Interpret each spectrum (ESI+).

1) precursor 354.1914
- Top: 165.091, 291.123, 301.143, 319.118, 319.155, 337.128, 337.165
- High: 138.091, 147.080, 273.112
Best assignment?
Neutral losses: NH3 to 337.165, H2O + NH3 to 319.155. Low-mass fragments fit 138.091 C8H12NO+. Observed at 306 s.

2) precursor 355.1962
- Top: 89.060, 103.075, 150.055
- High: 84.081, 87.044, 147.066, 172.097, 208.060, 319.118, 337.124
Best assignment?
Low-mass fragments fit 172.097 C8H14NO3+, 147.066 C6H11O4+, 103.075 C5H11O2+, 89.060 C4H9O2+, 87.044 C4H7O2+, 84.081 C5H10N+. Observed at 265 s.

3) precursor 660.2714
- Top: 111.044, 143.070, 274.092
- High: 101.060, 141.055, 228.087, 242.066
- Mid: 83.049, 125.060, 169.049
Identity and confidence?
Low-mass fragments fit 169.049 C8H9O4+, 143.070 C7H11O3+, 141.055 C7H9O3+, 125.060 C7H9O2+, 111.044 C6H7O2+, 101.060 C5H9O2+, 83.049 C5H7O+. Observed at 99 s.

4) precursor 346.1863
- Top: 86.097 [C5H12N+], 95.049 [C6H7O+], 99.044 [C5H7O2+], 107.086 [C8H11+], 109.065 [C7H9O+], 123.080, 282.172, 293.139 [C16H21O5+ loss of 2 H2O + NH3], 311.149 [C16H23O6+ loss of H2O + NH3], 328.115
Best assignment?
Ion formula probably C16H28NO7+. Observed at 322 s.

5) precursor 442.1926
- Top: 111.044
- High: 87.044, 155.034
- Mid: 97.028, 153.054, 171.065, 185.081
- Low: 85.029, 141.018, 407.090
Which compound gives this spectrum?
Ranked ion formulas (unconfirmed): C17H32NO12+ (score 0.76, explains 85%). Under C17H32NO12+: fragment formulas: 185.081 C9H13O4+, 171.065 C8H11O4+, 155.034 C7H7O4+, 153.054 C8H9O3+, 111.044 C6H7O2+, 97.028 C5H5O2+, 87.044 C4H7O2+. Observed at 133 s.

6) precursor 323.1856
- Top: 305.259
- High: 81.070 [C6H9+], 95.086 [C7H11+], 97.065 [C6H9O+], 107.086 [C8H11+], 109.101 [C8H13+], 115.075 [C6H11O2+], 119.086 [C9H11+], 133.101, 161.096 [C11H13O+]
Annotation?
Ion formula probably C18H27O5+. Observed at 514 s.

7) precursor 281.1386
- Top: 281.138 [precursor]
- High: 95.086 [C7H11+], 107.086 [C8H11+], 119.086 [C9H11+], 123.080, 151.075 [C9H11O2+], 205.122 [C13H17O2+ loss of C2H4O3], 221.117 [C13H17O3+ loss of C2H4O2], 263.128 [C15H19O4+ loss of H2O], 263.164
Identity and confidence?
C15H21O5+; most likely C15H20O5 as [M+H]+. No structure assigned. Observed at 401 s.
Ranked candidates for C15H20O5 [M+H]+: 0.19 Phaseic acid, CC(C=CC1(O)C2(C)COC1(C)CC(=O)C2)=CC(=O)O; 0.81 not listed

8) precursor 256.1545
- Top: 179.107 [C11H15O2+ loss of C2H7NO2]
- High: 109.101 [C8H13+], 221.154
- Mid: 107.086 [C8H11+], 119.086 [C9H11+], 133.101, 147.117 [C11H15+], 162.136, 181.122 [C11H17O2+ loss of C2H5NO2], 239.128 [C13H19O4+ loss of NH3]
Identity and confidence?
Ion formula probably C13H22NO4+. Observed at 447 s.
Ranked candidates for C13H18O4 [M+NH4]+: 0.09 CC(=O)OC1CCC(=O)C2CC(=O)CCC12C; 0.04 CC(=O)OC1CC(C)(C)C2=CC(=O)OC2(C)C1 (in silico); 0.03 CC(=O)OC1CCC2(C)OC(=O)C=C2C1(C)C; 0.84 not listed

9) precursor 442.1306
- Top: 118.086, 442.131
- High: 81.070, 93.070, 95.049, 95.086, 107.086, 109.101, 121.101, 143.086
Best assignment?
Ranked ion formulas (unconfirmed): C14H24N3O13+ (score 0.74, explains 100%). Top candidate: [M+H]+ of C14H23N3O13. Under C14H24N3O13+: fragments: 143.086 C11H11+, 118.086 C5H12NO2+, 109.101 C8H13+, 107.086 C8H11+, 95.086 C7H11+, 95.049 C6H7O+, 93.070 C7H9+, 81.070 C6H9+. Observed at 506 s.

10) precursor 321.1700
- Top: 107.086 [C8H11+], 109.101 [C8H13+], 303.159, 321.169 [precursor]
- High: 95.086 [C7H11+], 109.065 [C7H9O+], 119.086 [C9H11+], 133.101, 161.096 [C11H13O+], 303.196
Identity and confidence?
Ion formula probably C16H26NaO5+. Observed at 449 s.

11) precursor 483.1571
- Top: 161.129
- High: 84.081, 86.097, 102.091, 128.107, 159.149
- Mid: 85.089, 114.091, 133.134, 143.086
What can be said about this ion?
Low-mass fragments fit 161.129 C7H17N2O2+, 159.149 C8H19N2O+, 143.086 C11H11+, 133.134 C6H17N2O+, 128.107 C7H14NO+, 114.091 C6H12NO+, 102.091 C5H12NO+, 86.097 C5H12N+, 84.081 C5H10N+. Ranked ion formulas (unconfirmed): C16H27N4O13+ (score 0.36, explains 98%). Observed at 508 s.

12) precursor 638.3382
- Top: 109.028 [C6H5O2+], 127.039 [C6H7O3+]
- High: 95.086 [C7H11+], 107.086 [C8H11+], 109.065 [C7H9O+], 109.101 [C8H13+], 169.050 [C8H9O4+], 229.070 [C10H13O6+], 264.269 [C18H34N+], 289.092 [C12H17O8+]
Annotation?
Ion formula probably C29H52NO14+. Observed at 552 s.

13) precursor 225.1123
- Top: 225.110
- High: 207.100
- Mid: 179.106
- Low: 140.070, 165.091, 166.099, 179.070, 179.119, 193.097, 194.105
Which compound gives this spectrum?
Neutral losses: CH2O2 to 179.106, C2H4O2 to 165.091. Observed at 147 s.

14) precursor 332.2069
- Top: 81.070 [C6H9+], 93.070 [C7H9+], 95.085 [C7H11+], 107.086 [C8H11+], 109.101 [C8H13+], 119.085 [C9H11+], 121.101, 207.174 [C14H23O+], 279.232, 314.181
Best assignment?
Ion formula probably C16H30NO6+. Observed at 543 s.

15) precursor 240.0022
- Top: 161.084 [C10H11NO+•]
- High: 240.002 [precursor]
- Mid: 160.076 [C10H10NO+ loss of HBr]
- Low: 181.101
What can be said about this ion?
Ion formula probably C10H11BrNO+. Observed at 510 s.
Ranked candidates for C10H10BrNO [M+H]+: 0.13 1-(4-bromophenyl)pyrrolidin-2-one, O=C1CCCN1c1ccc(Br)cc1; 0.04 1-(2-bromophenyl)pyrrolidin-2-one, O=C1CCCN1c1ccccc1Br; 0.83 not listed

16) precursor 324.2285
- Top: 265.180 [C16H25O3+ loss of CH5N3], 324.228 [precursor]
- High: 149.096 [C10H13O+], 247.169 [C16H23O2+ loss of CH7N3O], 306.206
- Mid: 99.080 [C6H11O+], 165.128 [C11H17O+], 229.159 [C16H21O+ loss of CH9N3O2], 289.144, 289.180
Annotation?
Ion formula probably C17H30N3O3+. The call may need more than this one scan. Observed at 391 s.

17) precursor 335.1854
- Top: 317.175 [C19H25O4+ loss of H2O], 335.184 [precursor]
- High: 93.070 [C7H9+], 107.086 [C8H11+], 109.065 [C7H9O+], 109.101 [C8H13+], 119.086 [C9H11+], 123.080, 145.101, 317.138
Identity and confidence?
Ion formula probably C19H27O5+. The call may need more than this one scan. Observed at 391 s.

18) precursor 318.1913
- Top: 99.044 [C5H7O2+]
- High: 165.091 [C10H13O2+], 183.102 [C10H15O3+], 265.144 [C15H21O4+ loss of 2 H2O + NH3], 283.154 [C15H23O5+ loss of H2O + NH3]
- Mid: 123.080, 125.060 [C7H9O2+], 137.096 [C9H13O+], 155.107 [C9H15O2+], 273.102
Annotation?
C15H28NO6+; most likely C15H24O6 as [M+NH4]+. No structure assigned. Observed at 316 s.

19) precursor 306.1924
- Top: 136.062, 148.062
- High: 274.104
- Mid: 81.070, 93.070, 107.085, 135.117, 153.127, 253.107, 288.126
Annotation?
Low-mass fragments fit 153.127 C10H17O+, 148.062 C6H6N5+, 136.062 C5H6N5+, 135.117 C10H15+, 107.085 C8H11+, 93.070 C7H9+, 81.070 C6H9+. Observed at 228 s.

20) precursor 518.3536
- Top: 89.060 [C4H9O2+]
- High: 131.107 [C7H15O2+], 133.086
- Mid: 87.081 [C5H11O+], 95.049 [C6H7O+], 97.065 [C6H9O+], 107.086 [C8H11+], 109.065 [C7H9O+], 123.081, 177.112 [C8H17O4+]
Best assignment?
Ion formula probably C23H52NO11+. Likely class: Organooxygen compounds. Observed at 354 s.
Ranked candidates for C23H48O11 [M+NH4]+: 0.20 CCCOCCOCCOCCOCCOCCOCCOCCOCCOCCOCCO; 0.05 CC(C)OCCOCCOCCOCCOCCOCCOCCOCCOCCOCCO; 0.75 not listed

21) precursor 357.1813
- Top: 121.065 [C8H9O+], 357.181 [precursor]
- Mid: 95.049 [C6H7O+], 97.065 [C6H9O+], 99.044 [C5H7O2+], 107.086 [C8H11+], 109.065 [C7H9O+], 111.080 [C7H11O+], 123.080, 125.096 [C8H13O+]
What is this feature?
C20H25N2O4+; most likely C20H24N2O4 as [M+H]+. No structure assigned. Observed at 332 s.

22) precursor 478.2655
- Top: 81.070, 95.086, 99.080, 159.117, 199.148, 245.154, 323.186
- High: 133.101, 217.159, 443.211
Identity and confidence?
Ranked ion formulas (unconfirmed): C22H40NO10+ (score 0.74, explains 89%). Top candidate: [M+NH4]+ of C22H36O10. Under C22H40NO10+: assigned ions: 245.154 C16H21O2+, 217.159 C15H21O+, 199.148 C15H19+, 159.117 C12H15+, 99.080 C6H11O+, 95.086 C7H11+, 81.070 C6H9+. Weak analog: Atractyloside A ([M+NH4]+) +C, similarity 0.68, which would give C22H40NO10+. Observed at 415 s.

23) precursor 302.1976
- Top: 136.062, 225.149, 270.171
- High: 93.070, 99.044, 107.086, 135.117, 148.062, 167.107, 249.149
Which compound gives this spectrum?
Neutral losses: CH4O to 270.171. Low-mass fragments fit 148.062 C6H6N5+, 136.062 C5H6N5+, 135.117 C10H15+, 107.086 C8H11+, 99.044 C5H7O2+, 93.070 C7H9+. Observed at 377 s.

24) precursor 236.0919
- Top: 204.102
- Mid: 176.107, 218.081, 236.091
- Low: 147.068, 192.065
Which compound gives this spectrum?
Ion formula C12H14NO4+; adduct and structure open. Observed at 249 s.

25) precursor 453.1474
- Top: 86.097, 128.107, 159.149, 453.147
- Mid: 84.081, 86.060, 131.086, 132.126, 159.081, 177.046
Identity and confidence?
Low-mass fragments fit 159.149 C8H19N2O+, 131.086 C10H11+, 128.107 C7H14NO+, 86.097 C5H12N+, 86.060 C4H8NO+, 84.081 C5H10N+. Ranked ion formulas (unconfirmed): C13H30N2O13P+ (score 0.11, explains 100%). Observed at 410 s.

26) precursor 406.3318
- Top: 86.097 [C5H12N+]
- High: 84.081 [C5H10N+]
- Mid: 81.070 [C6H9+], 93.070 [C7H9+], 95.086 [C7H11+], 99.044 [C5H7O2+], 107.086 [C8H11+], 109.065 [C7H9O+], 143.085 [C11H11+], 163.031
Best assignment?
Ion formula probably C25H44NO3+. Observed at 540 s.

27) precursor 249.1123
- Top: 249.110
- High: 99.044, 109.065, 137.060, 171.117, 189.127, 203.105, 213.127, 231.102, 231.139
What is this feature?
Neutral losses: H2O to 231.102. Low-mass fragments fit 171.117 C13H15+, 137.060 C8H9O2+, 109.065 C7H9O+, 99.044 C5H7O2+. Observed at 281 s.

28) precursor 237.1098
- Top: 237.110 [precursor]
- Mid: 109.065 [C7H9O+], 135.080, 145.101, 149.096 [C10H13O+ loss of CH5NaO3], 173.096, 177.091 [C11H13O2+ loss of H5NaO2], 191.106, 219.101, 219.135
What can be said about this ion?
Ion formula probably C11H18NaO4+. Observed at 298 s.

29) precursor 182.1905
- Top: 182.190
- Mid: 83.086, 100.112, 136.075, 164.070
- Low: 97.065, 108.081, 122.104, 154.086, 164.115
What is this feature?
Ion formula C12H24N+; adduct and structure open. Observed at 296 s.

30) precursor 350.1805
- Top: 153.091 [C9H13O2+]
- High: 111.044 [C6H7O2+], 171.102 [C9H15O3+]
- Mid: 111.080 [C7H11O+], 169.122 [C10H17O2+], 254.117, 306.134, 332.114, 332.153, 332.189
Annotation?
Ion formula probably C15H28NO8+. Observed at 262 s.

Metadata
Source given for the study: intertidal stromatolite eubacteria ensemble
MS platform: Q Exactive
Preparation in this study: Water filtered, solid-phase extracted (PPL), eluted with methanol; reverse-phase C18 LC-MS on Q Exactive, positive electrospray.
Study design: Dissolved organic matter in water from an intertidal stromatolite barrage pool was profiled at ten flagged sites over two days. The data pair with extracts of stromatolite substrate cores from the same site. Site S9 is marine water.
Site: S7
Setting: stromatolite barrage pool
Material: pool water (dissolved organic matter)
Method: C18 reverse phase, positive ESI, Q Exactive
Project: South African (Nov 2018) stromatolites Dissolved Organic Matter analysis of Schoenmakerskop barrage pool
